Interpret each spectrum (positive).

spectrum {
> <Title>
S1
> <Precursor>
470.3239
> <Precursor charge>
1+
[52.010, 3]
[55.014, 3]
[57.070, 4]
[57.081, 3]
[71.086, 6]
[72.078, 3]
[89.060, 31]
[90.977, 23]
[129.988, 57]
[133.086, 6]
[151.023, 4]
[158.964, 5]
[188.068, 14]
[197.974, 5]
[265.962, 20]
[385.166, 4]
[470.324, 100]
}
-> The ion is C27H45NNaO4+. This scan alone may not settle the call. RT = 7.0 min

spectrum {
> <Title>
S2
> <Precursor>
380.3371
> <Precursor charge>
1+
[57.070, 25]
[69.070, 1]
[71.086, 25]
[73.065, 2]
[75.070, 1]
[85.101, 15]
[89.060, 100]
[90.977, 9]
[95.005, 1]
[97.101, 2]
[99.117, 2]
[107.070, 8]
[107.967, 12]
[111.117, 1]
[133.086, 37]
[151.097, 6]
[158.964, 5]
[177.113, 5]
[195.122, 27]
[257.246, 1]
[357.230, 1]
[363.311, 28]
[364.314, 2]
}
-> [M+NH4]+ of C20H42O5; probably 3,6,9,12-Tetraoxatetracosan-1-ol, CCCCCCCCCCCCOCCOCCOCCOCCO or a near isomer. RT = 7.0 min.
Peak formulas, by exact mass: m/z 57.070 C4H9+ | m/z 71.086 C5H11+ | m/z 85.101 C6H13+ | m/z 107.070 C4H11O3+ | m/z 151.097 C6H15O4+ | m/z 195.122 C8H19O5+ | m/z 363.311 C20H43O5+
Candidates for C20H42O5 [M+NH4]+, with the chance of each: 3,6,9,12-Tetraoxatetracosan-1-ol, CCCCCCCCCCCCOCCOCCOCCOCCO, p=0.79 | 2-[2-[2-[2-(5-methylundecoxy)ethoxy]ethoxy]ethoxy]ethanol, CCCCCCC(C)CCCCOCCOCCOCCOCCO, p=0.05 | something else, p=0.16

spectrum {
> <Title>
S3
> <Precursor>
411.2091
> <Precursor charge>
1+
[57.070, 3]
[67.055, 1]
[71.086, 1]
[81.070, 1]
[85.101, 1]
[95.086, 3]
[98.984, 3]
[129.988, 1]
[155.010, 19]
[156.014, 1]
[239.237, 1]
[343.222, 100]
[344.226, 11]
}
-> Ranked ion formulas (unconfirmed): C18H32N2NaO7+ 0.10. RT = 7.0 min

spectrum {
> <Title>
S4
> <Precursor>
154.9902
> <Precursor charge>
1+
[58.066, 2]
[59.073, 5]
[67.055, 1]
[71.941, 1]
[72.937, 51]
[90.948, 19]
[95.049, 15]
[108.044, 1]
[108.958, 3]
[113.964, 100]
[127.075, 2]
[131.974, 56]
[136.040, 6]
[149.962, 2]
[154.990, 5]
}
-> Reads as inorganic or metal-containing ion. RT = 7.0 min

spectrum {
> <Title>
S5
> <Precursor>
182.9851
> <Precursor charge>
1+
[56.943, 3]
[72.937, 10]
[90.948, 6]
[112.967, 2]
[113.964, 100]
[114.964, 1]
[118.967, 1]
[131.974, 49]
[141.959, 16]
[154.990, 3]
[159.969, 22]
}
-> Reads as inorganic or metal-containing ion. RT = 7.0 min

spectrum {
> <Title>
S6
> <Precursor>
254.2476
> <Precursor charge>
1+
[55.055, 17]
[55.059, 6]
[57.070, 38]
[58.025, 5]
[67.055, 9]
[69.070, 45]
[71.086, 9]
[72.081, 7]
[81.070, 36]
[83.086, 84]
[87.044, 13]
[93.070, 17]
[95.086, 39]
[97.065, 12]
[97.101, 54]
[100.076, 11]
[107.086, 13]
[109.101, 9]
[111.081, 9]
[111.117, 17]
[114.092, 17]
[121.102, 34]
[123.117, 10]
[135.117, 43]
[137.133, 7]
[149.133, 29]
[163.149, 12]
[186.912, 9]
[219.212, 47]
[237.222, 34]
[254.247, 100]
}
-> Ion C16H32NO+, likely [M+H]+ of C16H31NO; structure open. RT = 7.0 min.
Peak formulas, by exact mass: m/z 55.055 C4H7+ | m/z 57.070 C4H9+ | m/z 67.055 C5H7+ | m/z 69.070 C5H9+ | m/z 71.086 C5H11+ | m/z 72.081 C4H10N+ | m/z 81.070 C6H9+ | m/z 83.086 C6H11+ | m/z 93.070 C7H9+ | m/z 95.086 C7H11+ | m/z 97.065 C6H9O+ | m/z 97.101 C7H13+ | m/z 100.076 C5H10NO+ | m/z 107.086 C8H11+ | m/z 109.101 C8H13+ | m/z 111.081 C7H11O+ | m/z 111.117 C8H15+ | m/z 114.092 C6H12NO+ | m/z 121.102 C9H13+ | m/z 123.117 C9H15+ | m/z 135.117 C10H15+ | m/z 137.133 C10H17+ | m/z 219.212 C16H27+ | m/z 237.222 C16H29O+ | m/z 254.247 C16H32NO+ (precursor)

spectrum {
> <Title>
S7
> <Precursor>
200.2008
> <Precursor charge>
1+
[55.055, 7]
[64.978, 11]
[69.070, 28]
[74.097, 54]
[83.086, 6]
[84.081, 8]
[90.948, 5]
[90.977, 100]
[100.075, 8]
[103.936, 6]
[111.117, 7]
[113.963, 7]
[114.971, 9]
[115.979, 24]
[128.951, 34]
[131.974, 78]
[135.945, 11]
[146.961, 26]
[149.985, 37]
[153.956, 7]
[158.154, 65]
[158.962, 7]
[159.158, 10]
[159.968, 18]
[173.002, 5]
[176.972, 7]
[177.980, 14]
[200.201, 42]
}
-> Tentative composition C12H26NO+. This scan alone may not settle the call. Much of the strong signal is not assigned to this ion. RT = 7.0 min

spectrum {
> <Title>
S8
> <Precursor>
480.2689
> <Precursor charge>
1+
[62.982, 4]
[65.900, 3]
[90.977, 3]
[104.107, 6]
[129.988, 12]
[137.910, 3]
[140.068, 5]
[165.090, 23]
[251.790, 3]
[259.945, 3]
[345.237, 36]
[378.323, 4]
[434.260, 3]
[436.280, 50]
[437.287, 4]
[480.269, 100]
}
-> Mass differences fit CO2 to 436.280. Small ions: 104.107 C5H14NO+. Ranked ion formulas (unconfirmed): C24H38N3O7+ 0.20. RT = 6.9 min

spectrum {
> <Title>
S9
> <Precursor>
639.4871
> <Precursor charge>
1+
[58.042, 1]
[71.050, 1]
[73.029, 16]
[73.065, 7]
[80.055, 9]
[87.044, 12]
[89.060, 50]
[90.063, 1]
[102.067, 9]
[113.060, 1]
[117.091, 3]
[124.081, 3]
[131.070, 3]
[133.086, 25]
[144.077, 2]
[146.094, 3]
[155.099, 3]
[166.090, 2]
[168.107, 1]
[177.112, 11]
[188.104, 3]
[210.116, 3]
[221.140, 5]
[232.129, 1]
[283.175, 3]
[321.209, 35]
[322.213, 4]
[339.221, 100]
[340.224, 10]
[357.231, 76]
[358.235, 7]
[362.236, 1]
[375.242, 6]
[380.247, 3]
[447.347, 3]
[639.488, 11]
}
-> Small ions: 133.086 C6H13O3+, 89.060 C4H9O2+, 87.044 C4H7O2+, 73.065 C4H9O+, 73.029 C3H5O2+. Commonly read as 133.086 (polyethylene glycol unit), 89.060 (polyethylene glycol unit), though other structures fit. RT = 6.9 min

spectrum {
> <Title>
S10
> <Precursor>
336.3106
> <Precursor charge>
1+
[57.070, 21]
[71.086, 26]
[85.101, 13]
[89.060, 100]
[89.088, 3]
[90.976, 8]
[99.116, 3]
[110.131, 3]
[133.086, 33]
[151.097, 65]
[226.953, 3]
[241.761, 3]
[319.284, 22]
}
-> Tentatively Triethylene Glycol Monododecyl Ether, CCCCCCCCCCCCOCCOCCOCCO or a related isomer (C18H38O4, [M+NH4]+). Class: Organooxygen compounds. RT = 7.0 min.
Peak formulas, by exact mass: m/z 57.070 C4H9+ | m/z 71.086 C5H11+ | m/z 85.101 C6H13+ | m/z 151.097 C6H15O4+ | m/z 319.284 C18H39O4+
Candidates for C18H38O4 [M+NH4]+, with the chance of each: Triethylene Glycol Monododecyl Ether, CCCCCCCCCCCCOCCOCCOCCO, p=0.70 | 2-[2-[2-(10-methylundecoxy)ethoxy]ethoxy]ethanol, CC(C)CCCCCCCCCOCCOCCOCCO, p=0.06 | 2-[2-[2-(3-methylundecoxy)ethoxy]ethoxy]ethanol, CCCCCCCCC(C)CCOCCOCCOCCO, p=0.05 | 2-[2-[2-(9-methylundecoxy)ethoxy]ethoxy]ethanol, CCC(C)CCCCCCCCOCCOCCOCCO, p=0.04 | 2-[2-[2-(5-methylundecoxy)ethoxy]ethoxy]ethanol, CCCCCCC(C)CCCCOCCOCCOCCO, p=0.03 | something else, p=0.12

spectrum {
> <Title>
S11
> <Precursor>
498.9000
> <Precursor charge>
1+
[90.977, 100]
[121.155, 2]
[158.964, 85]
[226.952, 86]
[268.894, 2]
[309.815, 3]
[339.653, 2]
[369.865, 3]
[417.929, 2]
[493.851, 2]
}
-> Reads as salt cluster ion (C7H3O10F6Na6+). RT = 7.0 min

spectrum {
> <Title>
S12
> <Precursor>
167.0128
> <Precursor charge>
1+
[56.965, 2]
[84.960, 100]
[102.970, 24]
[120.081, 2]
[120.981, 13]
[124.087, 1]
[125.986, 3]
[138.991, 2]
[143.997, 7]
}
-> Reads as inorganic or metal-containing ion. RT = 6.9 min

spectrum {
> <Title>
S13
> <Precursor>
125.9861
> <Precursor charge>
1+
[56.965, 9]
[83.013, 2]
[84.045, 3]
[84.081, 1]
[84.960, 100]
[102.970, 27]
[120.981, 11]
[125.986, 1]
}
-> Reads as calcium adduct ion (CaC3H4NO2+). RT = 6.9 min

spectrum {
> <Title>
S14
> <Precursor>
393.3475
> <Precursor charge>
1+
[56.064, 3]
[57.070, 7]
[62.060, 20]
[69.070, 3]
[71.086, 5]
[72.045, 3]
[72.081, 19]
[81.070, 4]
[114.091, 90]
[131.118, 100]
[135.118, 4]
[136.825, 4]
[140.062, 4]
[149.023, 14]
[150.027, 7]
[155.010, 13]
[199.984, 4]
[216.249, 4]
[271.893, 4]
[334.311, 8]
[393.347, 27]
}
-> Ion C24H45N2O2+, likely [M+H]+ of C24H44N2O2; structure open. RT = 6.9 min.
Peak formulas, by exact mass: m/z 57.070 C4H9+ | m/z 62.060 C2H8NO+ | m/z 71.086 C5H11+ | m/z 72.081 C4H10N+ | m/z 114.091 C6H12NO+ | m/z 131.118 C6H15N2O+ | m/z 334.311 C22H40NO+ | m/z 393.347 C24H45N2O2+ (precursor)

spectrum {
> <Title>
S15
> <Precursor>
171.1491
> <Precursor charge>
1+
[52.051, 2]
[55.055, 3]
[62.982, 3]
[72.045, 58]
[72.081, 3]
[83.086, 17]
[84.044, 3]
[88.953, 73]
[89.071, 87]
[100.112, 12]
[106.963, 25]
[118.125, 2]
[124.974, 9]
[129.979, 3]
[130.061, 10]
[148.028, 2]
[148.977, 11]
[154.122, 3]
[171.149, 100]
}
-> Ion C9H19N2O+, likely [M+H]+ of C9H18N2O; structure open. RT = 6.9 min.
Peak formulas, by exact mass: m/z 72.045 C3H6NO+ | m/z 83.086 C6H11+ | m/z 89.071 C3H9N2O+ | m/z 100.112 C6H14N+ | m/z 171.149 C9H19N2O+ (precursor)
Candidates for C9H18N2O [M+H]+, with the chance of each: 3-Cyclohexyl-1,1-dimethylurea, CN(C)C(=O)NC1CCCCC1, p=0.31 | 1-Cyclohexyl-3-ethylurea, CCNC(=O)NC1CCCCC1, p=0.04 | something else, p=0.65

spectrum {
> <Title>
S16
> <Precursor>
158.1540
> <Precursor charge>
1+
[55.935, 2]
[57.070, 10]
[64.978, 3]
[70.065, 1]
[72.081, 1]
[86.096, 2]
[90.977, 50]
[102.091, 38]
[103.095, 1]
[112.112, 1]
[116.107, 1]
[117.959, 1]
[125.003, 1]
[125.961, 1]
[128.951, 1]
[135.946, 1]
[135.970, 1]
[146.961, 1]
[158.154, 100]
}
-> Ion C9H20NO+, likely [M+H]+ of C9H19NO; structure open. RT = 6.9 min

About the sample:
Mass spectrometer: Q Exactive
Preparation in this study: Stool (about 30 mg) extracted; C18 reversed-phase LC-MS/MS, positive mode, Q Exactive; 5 µL injection.
Run type: pooled QC
Method: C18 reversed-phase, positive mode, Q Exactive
Project: SEED - Hyperbaric
Tags: stool
